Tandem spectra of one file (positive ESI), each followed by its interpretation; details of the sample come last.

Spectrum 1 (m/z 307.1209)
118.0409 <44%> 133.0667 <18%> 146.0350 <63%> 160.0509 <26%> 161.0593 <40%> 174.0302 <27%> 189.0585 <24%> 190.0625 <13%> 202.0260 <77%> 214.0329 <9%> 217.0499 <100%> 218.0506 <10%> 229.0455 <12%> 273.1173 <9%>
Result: Fragments with one fitting formula: 160.0509 C8H6N3O+, 146.0350 C7H4N3O+, 118.0409 C6H4N3+. Eluted at 1372 s.

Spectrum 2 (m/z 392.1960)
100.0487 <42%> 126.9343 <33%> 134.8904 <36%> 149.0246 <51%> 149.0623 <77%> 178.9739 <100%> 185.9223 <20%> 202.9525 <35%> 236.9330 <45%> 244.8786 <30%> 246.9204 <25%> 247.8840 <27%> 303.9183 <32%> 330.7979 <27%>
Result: Not annotated. Eluted at 1387 s.

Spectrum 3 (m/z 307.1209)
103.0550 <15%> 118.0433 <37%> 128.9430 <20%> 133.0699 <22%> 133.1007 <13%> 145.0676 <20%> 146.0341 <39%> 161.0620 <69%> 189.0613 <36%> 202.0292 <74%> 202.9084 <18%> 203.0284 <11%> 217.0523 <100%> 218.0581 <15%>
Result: Losses from the precursor: C6H10O4 to 161.0620, C6H10O5 to 145.0676. Fragments with one fitting formula: 103.0550 C8H7+. Eluted at 1394 s.

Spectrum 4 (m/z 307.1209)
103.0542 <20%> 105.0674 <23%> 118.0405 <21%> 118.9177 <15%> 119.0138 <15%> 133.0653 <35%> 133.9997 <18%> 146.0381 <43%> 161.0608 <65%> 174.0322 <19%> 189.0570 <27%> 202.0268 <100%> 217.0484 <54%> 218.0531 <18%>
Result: Fragments with one fitting formula: 118.0405 C6H4N3+, 103.0542 C8H7+. Eluted at 1410 s.

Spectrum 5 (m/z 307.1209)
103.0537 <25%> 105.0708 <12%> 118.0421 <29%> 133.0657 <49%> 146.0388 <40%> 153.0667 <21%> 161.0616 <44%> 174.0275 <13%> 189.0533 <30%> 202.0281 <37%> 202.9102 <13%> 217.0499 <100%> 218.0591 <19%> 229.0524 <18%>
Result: Losses from the precursor: C6H10O4 to 161.0616. Fragments with one fitting formula: 153.0667 C7H9N2O2+. Eluted at 1422 s.

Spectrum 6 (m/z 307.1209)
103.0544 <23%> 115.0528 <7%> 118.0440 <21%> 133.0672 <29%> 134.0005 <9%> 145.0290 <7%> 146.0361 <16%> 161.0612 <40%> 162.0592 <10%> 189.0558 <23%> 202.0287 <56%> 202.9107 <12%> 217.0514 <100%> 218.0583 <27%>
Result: Losses from the precursor: C6H10O4 to 161.0612. Fragments with one fitting formula: 103.0544 C8H7+. Eluted at 1445 s.

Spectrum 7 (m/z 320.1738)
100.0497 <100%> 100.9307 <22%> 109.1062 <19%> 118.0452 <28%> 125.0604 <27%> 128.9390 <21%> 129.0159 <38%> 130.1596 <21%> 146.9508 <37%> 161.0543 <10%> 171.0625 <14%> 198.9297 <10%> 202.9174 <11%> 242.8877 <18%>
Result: Fragments with one fitting formula: 130.1596 C8H20N+, 125.0604 C7H9O2+. Eluted at 1447 s.

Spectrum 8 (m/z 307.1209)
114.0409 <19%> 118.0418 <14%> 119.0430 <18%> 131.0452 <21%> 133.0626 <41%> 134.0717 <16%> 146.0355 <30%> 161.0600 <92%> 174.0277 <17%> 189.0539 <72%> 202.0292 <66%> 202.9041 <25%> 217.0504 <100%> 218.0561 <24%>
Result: Fragments with one fitting formula: 134.0717 C7H8N3+. Eluted at 1451 s.

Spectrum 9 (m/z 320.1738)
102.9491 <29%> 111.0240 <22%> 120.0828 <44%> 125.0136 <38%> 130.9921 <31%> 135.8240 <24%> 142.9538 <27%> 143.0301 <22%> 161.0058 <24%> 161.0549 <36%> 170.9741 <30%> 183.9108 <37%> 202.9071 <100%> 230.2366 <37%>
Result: Unassigned. Eluted at 1463 s.

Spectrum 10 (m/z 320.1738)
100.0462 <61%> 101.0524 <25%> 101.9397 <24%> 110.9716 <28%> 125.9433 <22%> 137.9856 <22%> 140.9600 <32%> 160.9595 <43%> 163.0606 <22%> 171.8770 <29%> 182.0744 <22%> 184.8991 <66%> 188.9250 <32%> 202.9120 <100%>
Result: No annotation. Eluted at 1470 s.

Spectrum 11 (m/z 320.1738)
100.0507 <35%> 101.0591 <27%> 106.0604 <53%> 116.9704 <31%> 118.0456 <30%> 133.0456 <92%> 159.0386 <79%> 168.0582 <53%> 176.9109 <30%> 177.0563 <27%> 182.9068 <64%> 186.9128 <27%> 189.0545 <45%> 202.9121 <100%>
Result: Fragments with one fitting formula: 100.0507 C3H6N3O+. Eluted at 1476 s.

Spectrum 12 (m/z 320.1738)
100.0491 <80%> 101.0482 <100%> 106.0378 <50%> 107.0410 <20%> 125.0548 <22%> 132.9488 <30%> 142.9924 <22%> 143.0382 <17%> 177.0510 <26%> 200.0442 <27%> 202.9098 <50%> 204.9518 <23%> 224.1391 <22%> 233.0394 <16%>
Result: Not annotated. Eluted at 1482 s.

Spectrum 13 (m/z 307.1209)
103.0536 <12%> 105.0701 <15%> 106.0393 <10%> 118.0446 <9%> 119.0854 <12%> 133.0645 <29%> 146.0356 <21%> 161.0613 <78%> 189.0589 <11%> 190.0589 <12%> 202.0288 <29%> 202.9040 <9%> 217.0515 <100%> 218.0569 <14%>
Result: Losses from the precursor: C6H10O4 to 161.0613. Fragments with one fitting formula: 105.0701 C8H9+. Eluted at 1483 s.

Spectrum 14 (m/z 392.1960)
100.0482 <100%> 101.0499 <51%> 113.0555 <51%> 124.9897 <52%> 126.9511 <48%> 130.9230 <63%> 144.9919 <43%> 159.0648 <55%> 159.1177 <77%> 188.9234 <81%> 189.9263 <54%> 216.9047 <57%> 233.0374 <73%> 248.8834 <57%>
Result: Fragments with one fitting formula: 159.1177 C12H15+. Eluted at 1493 s.

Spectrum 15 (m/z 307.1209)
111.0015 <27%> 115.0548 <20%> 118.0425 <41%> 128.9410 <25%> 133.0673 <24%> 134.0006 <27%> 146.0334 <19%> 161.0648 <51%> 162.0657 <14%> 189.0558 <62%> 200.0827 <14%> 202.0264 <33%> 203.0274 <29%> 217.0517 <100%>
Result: Fragments with one fitting formula: 115.0548 C9H7+. Eluted at 1495 s.

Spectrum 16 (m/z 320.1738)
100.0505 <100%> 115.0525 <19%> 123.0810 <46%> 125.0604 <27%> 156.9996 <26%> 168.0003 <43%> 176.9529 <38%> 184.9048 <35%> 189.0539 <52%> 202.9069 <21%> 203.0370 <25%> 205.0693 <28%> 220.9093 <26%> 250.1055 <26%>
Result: Fragments with one fitting formula: 125.0604 C7H9O2+, 123.0810 C8H11O+, 100.0505 C3H6N3O+. Eluted at 1512 s.

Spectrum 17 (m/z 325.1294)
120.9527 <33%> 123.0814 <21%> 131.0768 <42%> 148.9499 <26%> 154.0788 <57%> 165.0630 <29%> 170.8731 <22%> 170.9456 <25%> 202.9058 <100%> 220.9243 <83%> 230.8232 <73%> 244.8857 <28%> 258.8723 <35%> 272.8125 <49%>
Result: Fragments with one fitting formula: 123.0814 C8H11O+. Eluted at 1522 s.

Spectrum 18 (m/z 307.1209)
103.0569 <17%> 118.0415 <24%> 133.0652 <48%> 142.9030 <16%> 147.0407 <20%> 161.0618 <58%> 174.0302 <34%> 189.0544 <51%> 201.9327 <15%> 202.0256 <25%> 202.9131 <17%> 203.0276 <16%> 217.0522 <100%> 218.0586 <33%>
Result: Losses from the precursor: C6H10O4 to 161.0618. Eluted at 1525 s.

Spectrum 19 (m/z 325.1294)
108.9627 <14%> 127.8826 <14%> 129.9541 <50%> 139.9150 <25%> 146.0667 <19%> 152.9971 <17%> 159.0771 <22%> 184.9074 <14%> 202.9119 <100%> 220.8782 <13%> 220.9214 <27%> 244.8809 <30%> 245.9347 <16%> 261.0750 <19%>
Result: Fragments with one fitting formula: 159.0771 C6H11N2O3+. Eluted at 1532 s.

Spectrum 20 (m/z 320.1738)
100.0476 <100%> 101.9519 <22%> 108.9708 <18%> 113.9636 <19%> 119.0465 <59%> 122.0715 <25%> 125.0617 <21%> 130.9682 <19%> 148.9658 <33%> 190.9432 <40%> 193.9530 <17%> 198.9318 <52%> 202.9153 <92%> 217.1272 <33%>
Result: Fragments with one fitting formula: 122.0715 C6H8N3+. Eluted at 1534 s.

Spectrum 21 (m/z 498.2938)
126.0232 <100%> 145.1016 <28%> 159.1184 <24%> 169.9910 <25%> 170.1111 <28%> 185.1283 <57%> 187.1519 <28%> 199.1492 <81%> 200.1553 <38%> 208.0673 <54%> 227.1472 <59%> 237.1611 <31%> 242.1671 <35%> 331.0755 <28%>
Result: Fragments with one fitting formula: 145.1016 C11H13+. Eluted at 1536 s.

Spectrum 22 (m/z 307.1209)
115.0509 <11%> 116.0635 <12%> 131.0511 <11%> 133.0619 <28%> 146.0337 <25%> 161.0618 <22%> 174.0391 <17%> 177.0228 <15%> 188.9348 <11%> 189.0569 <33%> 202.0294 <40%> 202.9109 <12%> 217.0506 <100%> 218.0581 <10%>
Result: Losses from the precursor: C6H10O4 to 161.0618. Fragments with one fitting formula: 115.0509 C4H7N2O2+. Eluted at 1538 s.

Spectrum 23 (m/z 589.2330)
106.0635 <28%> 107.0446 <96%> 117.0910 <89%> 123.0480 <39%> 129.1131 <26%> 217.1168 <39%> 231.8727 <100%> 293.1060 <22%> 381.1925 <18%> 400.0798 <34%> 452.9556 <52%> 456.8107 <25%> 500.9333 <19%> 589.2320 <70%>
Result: Fragments with one fitting formula: 117.0910 C6H13O2+. Eluted at 1558 s.

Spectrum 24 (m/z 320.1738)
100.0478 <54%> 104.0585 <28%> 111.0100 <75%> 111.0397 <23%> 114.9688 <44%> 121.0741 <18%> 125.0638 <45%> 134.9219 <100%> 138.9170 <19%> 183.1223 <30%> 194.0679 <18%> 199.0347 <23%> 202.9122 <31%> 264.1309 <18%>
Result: No annotation. Eluted at 1567 s.

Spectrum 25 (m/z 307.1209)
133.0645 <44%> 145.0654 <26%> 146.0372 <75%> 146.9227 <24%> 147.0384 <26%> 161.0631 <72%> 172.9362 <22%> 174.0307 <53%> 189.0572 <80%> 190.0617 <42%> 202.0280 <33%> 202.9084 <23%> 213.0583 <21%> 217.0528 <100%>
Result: Losses from the precursor: C6H10O4 to 161.0631. Eluted at 1568 s.

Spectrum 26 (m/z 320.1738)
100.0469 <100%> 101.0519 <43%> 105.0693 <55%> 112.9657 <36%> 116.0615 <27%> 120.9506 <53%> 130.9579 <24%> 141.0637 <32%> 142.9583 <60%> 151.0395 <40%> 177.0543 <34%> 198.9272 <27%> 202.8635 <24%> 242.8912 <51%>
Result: No confident match or formula. Eluted at 1571 s.

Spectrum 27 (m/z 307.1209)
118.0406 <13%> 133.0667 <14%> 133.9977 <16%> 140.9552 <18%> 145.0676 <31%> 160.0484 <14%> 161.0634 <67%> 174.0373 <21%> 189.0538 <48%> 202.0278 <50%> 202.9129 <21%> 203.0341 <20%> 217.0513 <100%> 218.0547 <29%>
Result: Losses from the precursor: C6H10O5 to 145.0676. Fragments with one fitting formula: 118.0406 C6H4N3+. Eluted at 1580 s.

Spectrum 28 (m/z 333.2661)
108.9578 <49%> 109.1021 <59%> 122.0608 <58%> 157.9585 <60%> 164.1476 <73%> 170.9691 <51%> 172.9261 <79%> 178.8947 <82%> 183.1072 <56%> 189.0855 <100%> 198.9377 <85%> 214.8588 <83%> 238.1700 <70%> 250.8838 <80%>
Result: Fragments with one fitting formula: 122.0608 C7H8NO+, 109.1021 C8H13+. Eluted at 1584 s.

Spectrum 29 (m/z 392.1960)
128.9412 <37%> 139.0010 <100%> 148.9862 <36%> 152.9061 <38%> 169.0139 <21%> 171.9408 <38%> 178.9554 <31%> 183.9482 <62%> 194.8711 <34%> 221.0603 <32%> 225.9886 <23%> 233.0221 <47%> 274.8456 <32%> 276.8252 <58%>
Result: Not annotated. Eluted at 1591 s.

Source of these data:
Listed for the study as a whole: Human, Rat, Mouse, Monkey
Mass spectrometer: 6530 QTOF/MS
Run details: material: liver microsomes; time: 4 h
Data set: sildenafil citrate in vitro metabolism data at human, rat, mouse, monkey, dog microsome
